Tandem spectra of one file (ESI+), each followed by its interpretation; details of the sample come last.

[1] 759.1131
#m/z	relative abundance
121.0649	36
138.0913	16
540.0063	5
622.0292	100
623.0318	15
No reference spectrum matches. No confident formula. Low-mass fragments fit 138.0913 C8H12NO+, 121.0649 C8H9O+. Retention time: 1.0 min.

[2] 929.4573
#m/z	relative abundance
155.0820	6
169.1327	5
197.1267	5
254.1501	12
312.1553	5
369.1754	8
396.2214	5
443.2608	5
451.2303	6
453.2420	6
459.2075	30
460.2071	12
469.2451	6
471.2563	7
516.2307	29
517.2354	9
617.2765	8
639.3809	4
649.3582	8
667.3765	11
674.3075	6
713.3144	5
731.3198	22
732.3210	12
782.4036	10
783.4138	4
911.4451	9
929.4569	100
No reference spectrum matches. No confident formula. Precursor loses H2O to 911.4451. Low-mass fragments fit 155.0820 C7H11N2O2+. Retention time: 3.5 min.

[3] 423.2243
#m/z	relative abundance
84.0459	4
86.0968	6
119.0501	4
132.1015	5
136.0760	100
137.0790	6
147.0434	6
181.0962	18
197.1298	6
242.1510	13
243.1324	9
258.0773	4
Tentatively Tyr-Gln-Leu, CC(C)CC(NC(=O)C(CCC(N)=O)NC(=O)C(N)Cc1ccc(O)cc1)C(=O)O or a related isomer (C20H30N4O6, [M+H]+). Class: Carboxylic acids and derivatives. (p = 0.52). Retention time: 3.8 min.
Ranked candidates for C20H30N4O6 [M+H]+: Tyr-Gln-Leu, CC(C)CC(NC(=O)C(CCC(N)=O)NC(=O)C(N)Cc1ccc(O)cc1)C(=O)O 0.34; Tyr-Gln-Ile, CCC(C)C(NC(=O)C(CCC(N)=O)NC(=O)C(N)Cc1ccc(O)cc1)C(=O)O 0.11; none of these 0.55
Peak assignments: 181.0962: C9H13N2O2+; 147.0434: C9H7O2+; 136.0760: C8H10NO+; 132.1015: C6H14NO2+; 119.0501: C8H7O+; 86.0968: C5H12N+

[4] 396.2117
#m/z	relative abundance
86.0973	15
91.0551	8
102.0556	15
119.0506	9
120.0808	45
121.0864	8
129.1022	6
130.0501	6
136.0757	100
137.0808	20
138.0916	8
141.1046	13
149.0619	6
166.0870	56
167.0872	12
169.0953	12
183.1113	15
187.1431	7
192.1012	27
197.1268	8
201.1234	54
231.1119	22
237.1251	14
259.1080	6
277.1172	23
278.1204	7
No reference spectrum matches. No confident formula. Low-mass fragments fit 138.0916 C8H12NO+, 136.0757 C8H10NO+, 130.0501 C5H8NO3+, 129.1022 C6H13N2O+, 120.0808 C8H10N+. Retention time: 3.8 min.

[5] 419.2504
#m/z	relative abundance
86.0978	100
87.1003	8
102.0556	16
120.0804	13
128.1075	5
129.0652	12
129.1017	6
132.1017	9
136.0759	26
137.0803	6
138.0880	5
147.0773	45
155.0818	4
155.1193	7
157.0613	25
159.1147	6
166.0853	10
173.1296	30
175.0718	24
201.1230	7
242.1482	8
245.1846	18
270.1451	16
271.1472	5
Likely formula C18H34N4O7 ([M+H]+, ion C18H35N4O7+). Class: Polypeptides. (p = 0.94). Retention time: 3.8 min.
Peak assignments: 270.1451: C12H20N3O4+ loss of C6H15NO3; 201.1230: C9H17N2O3+; 175.0718: C6H11N2O4+; 157.0613: C6H9N2O3+; 155.0818: C7H11N2O2+; 147.0773: C5H11N2O3+; 138.0880: C3H12N3O3+; 136.0759: C8H10NO+; 132.1017: C6H14NO2+; 129.1017: C6H13N2O+; 129.0652: C5H9N2O2+; 128.1075: C7H14NO+; 120.0804: C8H10N+; 102.0556: C4H8NO2+

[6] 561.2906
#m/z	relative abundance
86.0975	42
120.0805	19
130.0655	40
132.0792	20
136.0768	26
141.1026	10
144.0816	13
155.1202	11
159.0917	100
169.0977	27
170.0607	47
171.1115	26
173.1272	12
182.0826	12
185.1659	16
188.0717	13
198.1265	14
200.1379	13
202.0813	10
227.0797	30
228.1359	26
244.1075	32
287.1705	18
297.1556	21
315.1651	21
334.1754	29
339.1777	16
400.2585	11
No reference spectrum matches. No confident formula. Low-mass fragments fit 169.0977 C8H13N2O2+, 159.0917 C10H11N2+, 141.1026 C7H13N2O+, 130.0655 C9H8N+, 120.0805 C8H10N+. Retention time: 4.1 min.

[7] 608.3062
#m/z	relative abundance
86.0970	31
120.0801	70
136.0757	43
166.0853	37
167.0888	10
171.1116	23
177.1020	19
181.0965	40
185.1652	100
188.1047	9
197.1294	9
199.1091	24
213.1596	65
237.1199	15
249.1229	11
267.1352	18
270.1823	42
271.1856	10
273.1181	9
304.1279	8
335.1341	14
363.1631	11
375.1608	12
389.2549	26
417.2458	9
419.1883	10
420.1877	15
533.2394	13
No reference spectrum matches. No confident formula. Low-mass fragments fit 136.0757 C8H10NO+, 86.0970 C5H12N+. Retention time: 4.4 min.

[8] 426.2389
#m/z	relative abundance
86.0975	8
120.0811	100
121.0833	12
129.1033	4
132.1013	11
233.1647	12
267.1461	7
Tentatively Leu-Phe-Phe, CC(C)CC(N)C(=O)NC(Cc1ccccc1)C(=O)NC(Cc1ccccc1)C(=O)O or a related isomer (C24H31N3O4, [M+H]+). Class: Polypeptides. (p = 0.53). Retention time: 4.5 min.
Ranked candidates for C24H31N3O4 [M+H]+: Phe-Leu-Phe, CC(C)CC(NC(=O)C(N)Cc1ccccc1)C(=O)NC(Cc1ccccc1)C(=O)O 0.25; Leu-Phe-Phe, CC(C)CC(N)C(=O)NC(Cc1ccccc1)C(=O)NC(Cc1ccccc1)C(=O)O 0.14; Phe-Phe-Leu, CC(C)CC(NC(=O)C(Cc1ccccc1)NC(=O)C(N)Cc1ccccc1)C(=O)O 0.04; Phe-Ile-Phe, CCC(C)C(NC(=O)C(N)Cc1ccccc1)C(=O)NC(Cc1ccccc1)C(=O)O 0.03; none of these 0.54
Peak assignments: 233.1647: C14H21N2O+ loss of C10H11NO3; 132.1013: C6H14NO2+; 120.0811: C8H10N+

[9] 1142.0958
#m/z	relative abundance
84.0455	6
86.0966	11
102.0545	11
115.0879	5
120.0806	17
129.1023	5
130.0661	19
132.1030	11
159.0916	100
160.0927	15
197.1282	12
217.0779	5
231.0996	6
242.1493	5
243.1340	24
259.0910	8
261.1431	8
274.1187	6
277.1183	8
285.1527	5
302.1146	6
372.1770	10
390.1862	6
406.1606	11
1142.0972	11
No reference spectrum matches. No confident formula. Low-mass fragments fit 159.0916 C10H11N2+, 129.1023 C6H13N2O+, 120.0806 C8H10N+, 102.0545 C4H8NO2+, 86.0966 C5H12N+. Retention time: 4.6 min.

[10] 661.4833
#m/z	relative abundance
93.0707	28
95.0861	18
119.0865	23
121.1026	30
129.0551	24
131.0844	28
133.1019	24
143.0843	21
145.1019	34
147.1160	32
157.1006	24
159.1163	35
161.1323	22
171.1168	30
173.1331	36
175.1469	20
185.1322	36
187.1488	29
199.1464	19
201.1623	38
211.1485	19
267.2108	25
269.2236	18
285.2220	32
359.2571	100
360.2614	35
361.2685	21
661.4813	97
Ion formula probably C43H65O5+. Retention time: 9.6 min.
Peak assignments: 661.4813: C43H65O5+ precursor; 359.2571: C23H35O3+; 285.2220: C20H29O+; 267.2108: C20H27+; 211.1485: C16H19+; 187.1488: C14H19+; 185.1322: C14H17+; 173.1331: C13H17+; 171.1168: C13H15+; 161.1323: C12H17+; 159.1163: C12H15+; 157.1006: C12H13+; 147.1160: C11H15+; 145.1019: C11H13+; 133.1019: C10H13+; 129.0551: C6H9O3+; 95.0861: C7H11+; 93.0707: C7H9+

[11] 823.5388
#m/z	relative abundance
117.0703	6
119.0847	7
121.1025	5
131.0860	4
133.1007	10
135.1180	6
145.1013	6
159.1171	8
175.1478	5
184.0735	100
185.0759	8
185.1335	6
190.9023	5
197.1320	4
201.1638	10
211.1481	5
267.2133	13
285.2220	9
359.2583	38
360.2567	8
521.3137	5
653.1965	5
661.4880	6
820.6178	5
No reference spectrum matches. No confident formula. Low-mass fragments fit 159.1171 C12H15+, 145.1013 C11H13+, 133.1007 C10H13+, 117.0703 C9H9+. Retention time: 9.6 min.

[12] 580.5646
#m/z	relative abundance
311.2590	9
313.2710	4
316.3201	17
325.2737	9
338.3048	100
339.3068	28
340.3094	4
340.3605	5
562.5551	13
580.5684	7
Likely formula C37H73NO3 ([M+H]+, ion C37H74NO3+). (p = 0.83). Retention time: 10.3 min.
Peak assignments: 580.5684: C37H74NO3+ precursor; 562.5551: C37H72NO2+ loss of H2O; 338.3048: C21H40NO2+; 325.2737: C20H37O3+; 316.3201: C19H42NO2+; 311.2590: C19H35O3+

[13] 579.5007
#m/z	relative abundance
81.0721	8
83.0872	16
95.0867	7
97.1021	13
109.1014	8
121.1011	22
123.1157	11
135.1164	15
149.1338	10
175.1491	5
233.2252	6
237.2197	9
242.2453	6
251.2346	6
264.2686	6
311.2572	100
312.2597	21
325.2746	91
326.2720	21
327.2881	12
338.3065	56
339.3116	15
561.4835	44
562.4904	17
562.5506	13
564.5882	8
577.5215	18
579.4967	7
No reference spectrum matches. No confident formula. Low-mass fragments fit 135.1164 C10H15+, 121.1011 C9H13+, 109.1014 C8H13+. Retention time: 10.6 min.

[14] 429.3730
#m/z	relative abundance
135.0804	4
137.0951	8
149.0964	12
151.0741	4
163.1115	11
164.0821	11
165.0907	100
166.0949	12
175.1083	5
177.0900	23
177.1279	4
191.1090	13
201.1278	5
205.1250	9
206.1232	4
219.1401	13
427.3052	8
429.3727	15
Ion formula C29H49O2+; adduct and structure open. Class: Prenol lipids. A better scan would help confirm this. (p = 0.94). Retention time: 10.8 min.
Ranked candidates for C29H48O2 [M+H]+: C=C(C)CCCC(C)CCCC(C)CCCC1(C)CCc2c(C)c(O)c(C)c(C)c2O1 0.30; C=C(C)C(CCC(C)CCCC(C)C)CCC1(C)CCc2c(C)c(O)c(C)c(C)c2O1 0.03; none of these 0.67
Peak assignments: 429.3727: C29H49O2+ precursor; 201.1278: C14H17O+; 177.1279: C12H17O+; 165.0907: C10H13O2+; 163.1115: C11H15O+; 149.0964: C10H13O+; 137.0951: C9H13O+; 135.0804: C9H11O+

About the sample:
Organism or sample type: Kyphosus hawaiiensis
Instrument: maXis
Preparation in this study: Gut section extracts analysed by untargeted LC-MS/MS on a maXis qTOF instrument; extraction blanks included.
Study design: Untargeted metabolomics of gut sections from Kyphosus fish fed monodiets of seaweeds (Sargassum, Gracilaria or a mixture) in captivity, compared with wild-caught fish. The design compares diets and gut sections.
Treatment: Gracilaria diet
Setting: farmed
Material: stomach
Data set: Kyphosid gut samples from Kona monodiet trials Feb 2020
